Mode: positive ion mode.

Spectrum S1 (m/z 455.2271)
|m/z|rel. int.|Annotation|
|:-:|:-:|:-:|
|455.2319|20|precursor|
|293.1355|11||
|267.1213|30|C12H20NaO5+ (loss of C9H16O4)|
|253.1064|20|C11H18NaO5+|
|251.1284|15||
|251.0915|17|C11H16NaO5+|
|237.1110|41|C11H18NaO4+|
|235.1314|13|C12H20NaO3+|
|223.0959|21|C10H16NaO4+|
|211.0921|13||
|209.0806|32|C9H14NaO4+|
|197.0799|20|C8H14NaO4+|
|195.1006|18|C9H16NaO3+|
|193.0859|30|C9H14NaO3+|
|187.0388|100||
|181.0846|22|C8H14NaO3+|
|179.1066|15|C9H16NaO2+|
|179.0684|25|C8H12NaO3+|
|163.0735|18|C8H12NaO2+|
|137.0594|20|C6H10NaO2+|
|125.0228|18|C4H6NaO3+|
|124.0875|16||
|123.1188|14|C9H15+|
|123.0806|14||
|123.0433|72|C5H8NaO2+|
|121.1018|17|C9H13+|
|109.1015|21|C8H13+|
|109.0660|11|C7H9O+|
Best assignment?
Ion formula probably C21H36NaO9+. The call may need more than this one scan. It comes off at 646 s.

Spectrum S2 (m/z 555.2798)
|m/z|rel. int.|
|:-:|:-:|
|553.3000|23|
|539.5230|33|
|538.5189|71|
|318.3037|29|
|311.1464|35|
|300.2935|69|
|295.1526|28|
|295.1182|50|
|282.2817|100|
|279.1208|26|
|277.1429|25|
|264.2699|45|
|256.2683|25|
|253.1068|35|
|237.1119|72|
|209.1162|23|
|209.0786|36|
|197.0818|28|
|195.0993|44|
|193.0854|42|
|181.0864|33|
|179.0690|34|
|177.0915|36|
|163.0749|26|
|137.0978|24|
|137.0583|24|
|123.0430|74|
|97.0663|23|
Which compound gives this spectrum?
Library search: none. Formula: undetermined. Fragments with one fitting formula: 137.0978 C9H13O+, 97.0663 C6H9O+. It comes off at 647 s.

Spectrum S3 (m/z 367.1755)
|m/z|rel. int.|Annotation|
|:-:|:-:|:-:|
|367.1795|20|precursor|
|365.1951|32||
|365.1575|14||
|309.1638|15||
|307.1509|20||
|295.1552|16||
|251.1269|13|C12H20NaO4+ (loss of C5H8O3)|
|237.1125|100|C11H18NaO4+ (loss of C6H10O3)|
|235.1328|16|C12H20NaO3+ (loss of C5H8O4)|
|235.0956|13|C11H16NaO4+ (loss of C6H12O3)|
|223.0955|16|C10H16NaO4+ (loss of C7H12O3)|
|221.1174|15|C11H18NaO3+ (loss of C6H10O4)|
|209.0800|39|C9H14NaO4+ (loss of C8H14O3)|
|193.0863|23||
|183.0647|13|C7H12NaO4+ (loss of C10H16O3)|
|181.0848|16|C8H14NaO3+ (loss of C9H14O4)|
|179.1049|16|C9H16NaO2+ (loss of C8H12O5)|
|179.0700|72|C8H12NaO3+ (loss of C9H16O4)|
|165.0548|13||
|163.0734|13|C8H12NaO2+|
|139.0769|14|C8H11O2+|
|137.0597|17||
|123.0817|39||
|123.0432|54|C5H8NaO2+|
|121.1020|14|C9H13+|
|121.0654|15|C8H9O+|
|109.1025|21|C8H13+|
|83.0850|14||
Best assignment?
Ion formula probably C17H28NaO7+. The call may need more than this one scan. It comes off at 650 s.

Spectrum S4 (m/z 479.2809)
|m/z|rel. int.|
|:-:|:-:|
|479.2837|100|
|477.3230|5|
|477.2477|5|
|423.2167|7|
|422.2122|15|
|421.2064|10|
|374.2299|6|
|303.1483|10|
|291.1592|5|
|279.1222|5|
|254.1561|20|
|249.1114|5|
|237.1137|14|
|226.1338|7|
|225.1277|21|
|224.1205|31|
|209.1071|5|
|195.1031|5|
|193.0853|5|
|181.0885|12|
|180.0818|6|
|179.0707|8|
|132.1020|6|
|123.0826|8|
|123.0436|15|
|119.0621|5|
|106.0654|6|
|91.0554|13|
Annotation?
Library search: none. Formula: undetermined. Fragments with one fitting formula: 106.0654 C7H8N+, 91.0554 C7H7+. Commonly read as 91.0554 (benzyl or tropylium), though other structures fit. It comes off at 653 s.

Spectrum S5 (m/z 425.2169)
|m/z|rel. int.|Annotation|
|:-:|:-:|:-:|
|425.2209|26|precursor|
|295.1524|26|C14H24NaO5+ (loss of C6H10O3)|
|251.1281|18|C12H20NaO4+ (loss of C8H14O4)|
|237.1110|74|C11H18NaO4+ (loss of C9H16O4)|
|221.0792|16|C10H14NaO4+|
|219.1395|14|C14H19O2+|
|209.0802|21|C9H14NaO4+|
|205.1237|19|C13H17O2+|
|197.0795|18|C8H14NaO4+|
|195.1020|22||
|193.0860|15|C9H14NaO3+|
|191.1091|19|C12H15O2+|
|181.0850|33|C8H14NaO3+|
|179.1070|21|C11H15O2+|
|179.0685|32|C8H12NaO3+|
|177.0924|41|C11H13O2+|
|165.0925|100|C10H13O2+|
|163.1118|22||
|149.0977|21|C10H13O+|
|137.0981|16|C9H13O+|
|137.0598|16|C8H9O2+|
|124.0886|18||
|123.1184|18|C9H15+|
|123.0817|26||
|123.0423|48|C5H8NaO2+|
|121.1024|15|C9H13+|
|121.0658|17|C8H9O+|
|109.1023|28|C8H13+|
What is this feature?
Ion C20H34NaO8+, likely [M+Na]+ of C20H34O8; structure open. A better scan would help confirm this. It comes off at 657 s.

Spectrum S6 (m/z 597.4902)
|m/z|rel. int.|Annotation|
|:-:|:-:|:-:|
|597.4907|100|precursor|
|295.1573|7||
|263.2390|12|C18H31O+|
|261.2233|7|C18H29O+|
|237.1123|6||
|175.1492|5|C13H19+|
|163.1507|5||
|161.1340|12|C12H17+|
|159.1176|5|C12H15+|
|149.1333|8|C11H17+|
|147.1182|8|C11H15+|
|137.1348|7||
|137.0979|5|C9H13O+|
|135.1191|20||
|133.1026|13|C10H13+|
|131.0866|6|C10H11+|
|123.1191|11||
|123.0434|7||
|121.1031|23|C9H13+|
|119.0860|10|C9H11+|
|109.1025|18|C8H13+|
|107.0864|16|C8H11+|
|105.0708|8|C8H9+|
|95.0868|23|C7H11+|
|93.0714|20|C7H9+|
|91.0553|12|C7H7+|
|81.0716|15|C6H9+|
|79.0555|8|C6H7+|
What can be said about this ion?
Ion formula probably C39H65O4+. It comes off at 660 s.

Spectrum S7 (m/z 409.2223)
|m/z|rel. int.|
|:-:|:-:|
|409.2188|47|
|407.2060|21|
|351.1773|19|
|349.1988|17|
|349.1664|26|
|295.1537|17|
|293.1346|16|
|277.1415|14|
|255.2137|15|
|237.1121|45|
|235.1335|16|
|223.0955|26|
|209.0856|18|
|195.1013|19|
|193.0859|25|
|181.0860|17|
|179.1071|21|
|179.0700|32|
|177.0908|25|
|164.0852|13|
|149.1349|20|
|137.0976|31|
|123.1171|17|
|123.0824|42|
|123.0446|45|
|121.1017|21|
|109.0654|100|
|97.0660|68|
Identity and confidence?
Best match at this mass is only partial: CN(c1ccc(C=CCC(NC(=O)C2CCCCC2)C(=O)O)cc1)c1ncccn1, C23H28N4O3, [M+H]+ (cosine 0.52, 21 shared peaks). Formula: undetermined. Fragments with one fitting formula: 137.0976 C9H13O+, 123.1171 C9H15+, 121.1017 C9H13+, 97.0660 C6H9O+. It comes off at 666 s.

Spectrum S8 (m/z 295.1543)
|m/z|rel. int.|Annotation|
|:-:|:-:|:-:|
|295.1521|18|precursor|
|293.1776|11||
|293.1383|16||
|237.1117|100|C11H18NaO4+ (loss of C3H6O)|
|235.1328|13|C12H20NaO3+ (loss of C2H4O2)|
|235.0948|23|C11H16NaO4+ (loss of C3H8O)|
|221.1196|8|C13H17O3+ (loss of CH7NaO2)|
|195.1011|15|C9H16NaO3+ (loss of C5H8O2)|
|180.0729|8||
|179.1090|8|C11H15O2+ (loss of C3H9NaO3)|
|179.0694|93|C8H12NaO3+ (loss of C6H12O2)|
|177.1283|8|C12H17O+ (loss of C2H7NaO4)|
|175.1552|8||
|161.0964|10|C11H13O+ (loss of C3H11NaO4)|
|159.1199|8||
|137.0974|10|C9H13O+ (loss of C5H11NaO4)|
|135.1184|9|C10H15+ (loss of C4H9NaO5)|
|133.1024|10|C10H13+ (loss of C4H11NaO5)|
|123.1168|8|C9H15+ (loss of C5H9NaO5)|
|123.0824|17||
|123.0431|13|C5H8NaO2+ (loss of C9H16O3)|
|121.1017|12|C9H13+ (loss of C5H11NaO5)|
|111.0449|11|C6H7O2+ (loss of C8H17NaO3)|
|109.1024|25|C8H13+ (loss of C6H11NaO5)|
|109.0669|8||
|107.0868|14|C8H11+ (loss of C6H13NaO5)|
|95.0870|8|C7H11+|
|93.0730|8||
Annotation?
Ion formula probably C14H24NaO5+. A better scan would help confirm this. It comes off at 667 s.

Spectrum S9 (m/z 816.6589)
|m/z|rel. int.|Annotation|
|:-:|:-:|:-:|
|656.6086|6||
|655.6085|23||
|654.6058|54|C40H80NO5+ (loss of C6H10O5)|
|638.6003|11||
|637.5984|49||
|636.5963|100|C40H78NO4+ (loss of C6H12O6)|
|619.5859|7|C44H75O+ (loss of C2H15NO9)|
|618.5862|19|C40H76NO3+ (loss of C6H14O7)|
|600.5703|6||
|443.2310|2||
|398.3669|4||
|356.3539|7|C22H46NO2+|
|316.2874|4||
|299.2811|3||
|298.2773|16|C18H36NO2+|
|281.2688|8||
|280.2657|31|C18H34NO+|
|263.2442|9||
|262.2549|29|C18H32N+|
|250.2547|3||
|245.2279|5|C18H29+|
|237.1138|2||
|233.2292|3||
|209.0816|4||
|181.0854|2||
|137.0581|3||
|123.0438|3||
|109.1021|2||
What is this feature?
Tentatively the lipid HexCer 40:1;O4 (C46H89NO10, [M+H]+). It comes off at 669 s.

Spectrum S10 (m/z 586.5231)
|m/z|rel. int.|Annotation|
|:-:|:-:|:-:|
|558.0195|8||
|341.1579|3||
|329.1603|7||
|327.1427|3||
|325.2955|4||
|324.2919|17|C20H38NO2+|
|323.1479|4||
|311.1500|5||
|308.2928|4||
|307.2855|19||
|306.2813|100|C20H36NO+|
|295.1537|3||
|295.1208|3||
|283.1188|3||
|279.1232|3||
|267.1227|3||
|237.1101|5||
|223.0950|3||
|209.0789|6||
|197.0811|5||
|195.1010|3||
|183.0648|3||
|181.0854|4||
|137.0602|5|C8H9O2+|
|123.1177|3||
|123.0819|5||
|123.0437|7||
|97.0660|3||
What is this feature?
Ion formula probably C38H68NO3+. It comes off at 672 s.
Structure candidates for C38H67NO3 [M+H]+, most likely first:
  CCCCCC=CCC=CCCCCCCCC(=O)NCCOC(=O)CCCCCCCC=CCC=CCCCCC (in silico) (0.14)
  CCCCCC=CCC=CCCCCCCCC(=O)N(CCO)C(=O)CCCCCCCC=CCC=CCCCCC (0.11)
  none of these (0.75)

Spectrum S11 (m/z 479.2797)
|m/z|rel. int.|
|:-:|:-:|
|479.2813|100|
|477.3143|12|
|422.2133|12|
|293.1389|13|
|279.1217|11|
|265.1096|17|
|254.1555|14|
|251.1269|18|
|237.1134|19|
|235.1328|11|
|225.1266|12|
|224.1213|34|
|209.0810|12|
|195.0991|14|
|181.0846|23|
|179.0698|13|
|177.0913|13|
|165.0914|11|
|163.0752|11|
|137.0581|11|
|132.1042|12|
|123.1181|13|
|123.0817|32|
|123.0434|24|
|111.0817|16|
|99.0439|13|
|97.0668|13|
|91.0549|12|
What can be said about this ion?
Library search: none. Formula: undetermined. Fragments with one fitting formula: 123.1181 C9H15+, 111.0817 C7H11O+, 91.0549 C7H7+. Commonly read as 91.0549 (benzyl or tropylium), though other structures fit. It comes off at 674 s.

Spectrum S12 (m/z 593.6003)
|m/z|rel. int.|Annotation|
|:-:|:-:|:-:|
|593.6025|7|precursor|
|591.4140|2||
|338.3444|3||
|329.1643|2||
|328.3408|5||
|327.3407|29|C20H43N2O+|
|323.1524|2||
|312.3222|1||
|311.3164|26||
|311.1496|3||
|310.3137|100|C20H40NO+|
|309.3296|21|C20H41N2+|
|307.1522|1||
|295.1547|3||
|293.1743|1||
|291.1571|1||
|282.2846|4||
|251.1284|1||
|237.1120|2||
|209.0815|2||
|193.0880|1||
|179.0708|2||
|124.0877|2||
|123.0812|2||
|123.0453|2||
|109.1022|3||
|97.0657|2||
|83.0878|1||
What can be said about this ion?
Likely CCCCCCCCCCCCCCCCCC(=O)NCCNC(=O)CCCCCCCCCCCCCCCCC or a close isomer (C38H76N2O2, [M+H]+). Likely class: Fatty Acyls. It comes off at 682 s.
Structure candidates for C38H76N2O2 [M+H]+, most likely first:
  CCCCCCCCCCCCCCCCCC(=O)NCCNC(=O)CCCCCCCCCCCCCCCCC (0.74)
  none of these (0.26)

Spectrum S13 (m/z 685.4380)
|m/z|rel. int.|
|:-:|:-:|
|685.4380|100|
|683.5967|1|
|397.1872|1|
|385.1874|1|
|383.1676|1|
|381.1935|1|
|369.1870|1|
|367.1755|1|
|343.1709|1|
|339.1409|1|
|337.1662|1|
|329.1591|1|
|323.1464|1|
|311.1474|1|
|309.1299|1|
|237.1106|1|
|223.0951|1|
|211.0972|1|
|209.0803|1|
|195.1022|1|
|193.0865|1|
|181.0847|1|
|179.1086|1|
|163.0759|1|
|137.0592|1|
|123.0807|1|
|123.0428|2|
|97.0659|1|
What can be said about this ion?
Ion formula probably C42H63NaO4P+. This ion alone may not settle the call. It comes off at 692 s.

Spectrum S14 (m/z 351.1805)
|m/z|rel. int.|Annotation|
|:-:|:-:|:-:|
|351.1795|55|precursor|
|349.2010|26||
|349.1626|22||
|307.1505|10||
|294.1434|13||
|293.1377|88|C14H22NaO5+ (loss of C3H6O)|
|291.1599|18|C15H24NaO4+ (loss of C2H4O2)|
|291.1235|11|C14H20NaO5+ (loss of C3H8O)|
|237.1128|46||
|235.0972|100|C11H16NaO4+ (loss of C6H12O2)|
|233.1177|18||
|223.0950|15|C10H16NaO4+ (loss of C7H12O2)|
|221.1207|21||
|209.0795|13|C9H14NaO4+ (loss of C8H14O2)|
|195.1032|11|C11H15O3+ (loss of C6H13NaO3)|
|193.0844|16|C9H14NaO3+ (loss of C8H14O3)|
|181.0849|23|C8H14NaO3+ (loss of C9H14O3)|
|179.1096|13||
|179.0703|28|C8H12NaO3+ (loss of C9H16O3)|
|177.0915|10|C11H13O2+ (loss of C6H15NaO4)|
|163.0766|9|C10H11O2+ (loss of C7H17NaO4)|
|137.0964|13|C9H13O+|
|137.0619|9||
|123.0811|32||
|123.0444|14|C7H7O2+|
|121.1029|16|C9H13+|
|109.1025|10|C8H13+|
|95.0870|15|C7H11+|
Best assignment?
Ion C17H28NaO6+, likely [M+Na]+ of C17H28O6; structure open. It comes off at 695 s.

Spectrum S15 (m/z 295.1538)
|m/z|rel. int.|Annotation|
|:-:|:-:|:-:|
|295.1532|18|precursor|
|293.1792|9||
|293.1373|14||
|238.1125|12||
|237.1125|90|C11H18NaO4+ (loss of C3H6O)|
|235.1326|12|C12H20NaO3+ (loss of C2H4O2)|
|235.0964|36|C11H16NaO4+ (loss of C3H8O)|
|195.1028|25|C11H15O3+ (loss of C3H9NaO2)|
|181.0831|9||
|180.0738|12||
|179.1061|8|C9H16NaO2+ (loss of C5H8O3)|
|179.0695|100|C8H12NaO3+ (loss of C6H12O2)|
|151.0753|8||
|137.0967|9|C9H13O+ (loss of C5H11NaO4)|
|137.0596|13||
|133.1019|9|C10H13+ (loss of C4H11NaO5)|
|123.1186|8|C9H15+ (loss of C5H9NaO5)|
|123.0821|31||
|123.0425|21|C5H8NaO2+ (loss of C9H16O3)|
|121.1039|14||
|119.0888|10||
|111.0814|8|C7H11O+ (loss of C7H13NaO4)|
|109.1029|25|C8H13+ (loss of C6H11NaO5)|
|109.0659|13|C7H9O+ (loss of C7H15NaO4)|
|107.0887|15||
|97.0665|10|C6H9O+ (loss of C8H15NaO4)|
|95.0863|15|C7H11+|
|81.0720|9||
Which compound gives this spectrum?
Ion formula probably C14H24NaO5+. A better scan would help confirm this. It comes off at 701 s.
Structure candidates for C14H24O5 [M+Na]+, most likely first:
  1,2-bis[(4S)-2,2-dimethyl-1,3-dioxolan-4-yl]but-3-en-2-ol, C=CC(O)(CC1COC(C)(C)O1)C1COC(C)(C)O1 (0.10)
  none of these (0.90)

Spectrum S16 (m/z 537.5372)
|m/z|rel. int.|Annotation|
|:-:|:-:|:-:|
|537.5389|3|precursor|
|300.3110|6||
|299.3075|25|C18H39N2O+|
|295.1545|2||
|284.2873|2||
|283.2839|19||
|282.2815|100|C18H36NO+|
|281.2966|16|C18H37N2+|
|237.1104|1||
|193.0865|1||
|165.0917|1||
|137.0963|1||
|137.0616|1||
|132.1028|1||
|125.0609|1||
|123.0813|2||
Which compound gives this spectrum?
Tentatively N-[2-(hexadecanoylamino)ethyl]hexadecanamide, CCCCCCCCCCCCCCCC(=O)NCCNC(=O)CCCCCCCCCCCCCCC or a related isomer (C34H68N2O2, [M+H]+). Likely class: Fatty Acyls. It comes off at 703 s.
Structure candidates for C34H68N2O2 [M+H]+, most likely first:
  N-[2-(hexadecanoylamino)ethyl]hexadecanamide, CCCCCCCCCCCCCCCC(=O)NCCNC(=O)CCCCCCCCCCCCCCC (0.68)
  none of these (0.32)

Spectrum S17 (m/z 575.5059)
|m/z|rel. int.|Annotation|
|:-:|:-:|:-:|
|575.5068|100|precursor|
|295.1554|7||
|267.1220|8||
|263.2401|6|C18H31O+|
|239.2384|15|C16H31O+|
|237.1104|8||
|224.1229|7||
|217.1047|12||
|197.0806|8||
|195.0984|6||
|193.0866|6|C11H13O3+|
|181.0841|8||
|165.1660|7|C12H21+|
|137.1356|7||
|137.0975|12|C9H13O+|
|135.1190|12||
|133.1010|9||
|123.1181|14|C9H15+|
|123.0824|11||
|123.0438|16||
|113.0615|7|C6H9O2+|
|111.0795|7||
|109.1017|24|C8H13+|
|101.0622|6||
|99.0457|7|C5H7O2+|
|97.0661|9|C6H9O+|
|95.0861|30|C7H11+|
|81.0715|12|C6H9+|
Annotation?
Ion formula probably C37H67O4+. A better scan would help confirm this. It comes off at 705 s.

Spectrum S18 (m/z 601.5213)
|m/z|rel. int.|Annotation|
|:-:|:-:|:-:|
|601.5212|100|precursor|
|599.4595|7||
|341.1548|8||
|329.1613|8||
|297.1312|7||
|295.1536|13||
|269.1359|6||
|265.2561|12|C18H33O+|
|263.2382|7|C18H31O+|
|251.1272|6||
|237.1108|10||
|197.0815|7|C10H13O4+|
|175.1479|6||
|149.1333|6|C11H17+|
|137.1318|7||
|137.0970|8|C9H13O+|
|135.1183|19|C10H15+|
|132.1068|9||
|123.1177|12|C9H15+|
|123.0821|9||
|123.0443|16|C7H7O2+|
|121.1032|11|C9H13+|
|118.0869|7||
|113.0648|6||
|109.1022|23|C8H13+|
|107.0882|8||
|95.0870|10|C7H11+|
|93.0707|11|C7H9+|
Identity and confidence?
Ion formula probably C39H69O4+. It comes off at 705 s.

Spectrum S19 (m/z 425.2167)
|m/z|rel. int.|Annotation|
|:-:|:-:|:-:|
|423.2390|26||
|423.2030|46||
|307.1525|17|C15H24NaO5+ (loss of C5H10O3)|
|295.1530|42|C14H24NaO5+ (loss of C6H10O3)|
|293.1379|28|C14H22NaO5+ (loss of C6H12O3)|
|253.1062|26|C11H18NaO5+ (loss of C9H16O3)|
|251.1269|16|C12H20NaO4+ (loss of C8H14O4)|
|251.0935|20||
|249.1084|15||
|238.1157|24||
|237.1111|100|C11H18NaO4+ (loss of C9H16O4)|
|235.1330|40|C12H20NaO3+ (loss of C8H14O5)|
|235.0979|17||
|223.0956|48|C10H16NaO4+|
|221.1181|25|C13H17O3+|
|209.0800|44|C9H14NaO4+|
|195.1005|55|C9H16NaO3+|
|193.0828|24||
|181.0864|45|C10H13O3+|
|179.1064|29|C9H16NaO2+|
|179.0712|57|C10H11O3+|
|177.0888|22||
|163.0753|24||
|151.0739|20|C7H12NaO2+|
|137.0594|23|C6H10NaO2+|
|123.0817|20||
|123.0431|68|C5H8NaO2+|
|121.0628|16|C6H10NaO+|
What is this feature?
Ion C20H34NaO8+, likely [M+Na]+ of C20H34O8; structure open. It comes off at 723 s.

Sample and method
Source given for the study: food metagenome
Instrument: maXis
Preparation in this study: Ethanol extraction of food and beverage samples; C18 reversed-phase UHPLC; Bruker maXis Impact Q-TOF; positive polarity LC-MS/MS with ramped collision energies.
Extract: ethanol
Material: food and beverage
Method: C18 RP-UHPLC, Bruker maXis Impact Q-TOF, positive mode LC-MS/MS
Data set: Global Foodomics dataset 3500
